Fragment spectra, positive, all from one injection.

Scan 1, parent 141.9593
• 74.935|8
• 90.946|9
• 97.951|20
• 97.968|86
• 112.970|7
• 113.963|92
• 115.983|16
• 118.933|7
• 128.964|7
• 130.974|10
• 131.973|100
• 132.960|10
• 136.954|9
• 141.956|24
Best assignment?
Reads as inorganic or metal-containing ion. Eluted at 739 s.

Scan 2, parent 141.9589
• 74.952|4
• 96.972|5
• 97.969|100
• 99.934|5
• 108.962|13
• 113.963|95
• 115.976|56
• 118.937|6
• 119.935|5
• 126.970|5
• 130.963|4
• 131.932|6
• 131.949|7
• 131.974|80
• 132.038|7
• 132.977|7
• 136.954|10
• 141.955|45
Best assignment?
Reads as inorganic or metal-containing ion. Eluted at 740 s.

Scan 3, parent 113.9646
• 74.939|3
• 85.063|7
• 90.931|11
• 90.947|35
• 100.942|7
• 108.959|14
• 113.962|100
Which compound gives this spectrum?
Likely iron adduct ion: FeC2H4NO+. Eluted at 740 s.

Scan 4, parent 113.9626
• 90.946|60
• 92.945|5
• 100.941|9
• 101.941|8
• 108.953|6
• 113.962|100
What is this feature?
Reads as inorganic or metal-containing ion. Eluted at 732 s.

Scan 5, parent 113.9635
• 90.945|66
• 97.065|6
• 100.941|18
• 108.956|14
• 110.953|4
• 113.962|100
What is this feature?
Likely iron adduct ion: FeC2H4NO+. Eluted at 743 s.

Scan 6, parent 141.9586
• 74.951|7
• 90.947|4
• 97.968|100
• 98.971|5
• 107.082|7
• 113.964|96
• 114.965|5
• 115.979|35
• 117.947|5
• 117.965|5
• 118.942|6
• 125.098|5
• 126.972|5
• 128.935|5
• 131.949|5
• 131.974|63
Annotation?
Reads as inorganic or metal-containing ion. Eluted at 744 s.

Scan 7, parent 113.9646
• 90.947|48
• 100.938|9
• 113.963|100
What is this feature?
Reads as inorganic or metal-containing ion. This scan alone may not settle the call. Eluted at 736 s.

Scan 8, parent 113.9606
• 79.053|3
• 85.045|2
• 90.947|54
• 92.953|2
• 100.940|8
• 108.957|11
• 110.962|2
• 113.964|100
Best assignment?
Reads as inorganic or metal-containing ion. Eluted at 738 s.

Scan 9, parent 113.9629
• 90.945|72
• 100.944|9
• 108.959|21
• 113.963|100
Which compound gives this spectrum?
Likely iron adduct ion: FeC2H4NO+. This scan alone may not settle the call. Eluted at 746 s.

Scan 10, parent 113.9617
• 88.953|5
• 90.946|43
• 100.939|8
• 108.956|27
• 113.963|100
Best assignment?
Reads as inorganic or metal-containing ion. This scan alone may not settle the call. Eluted at 737 s.

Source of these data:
Sample origin: Homo sapiens
Mass spectrometer: maXis
Preparation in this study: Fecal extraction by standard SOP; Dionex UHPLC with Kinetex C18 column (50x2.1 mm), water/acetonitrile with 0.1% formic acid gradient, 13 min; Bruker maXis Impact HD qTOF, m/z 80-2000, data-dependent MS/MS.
Material: feces
Project: Danone fermentation study
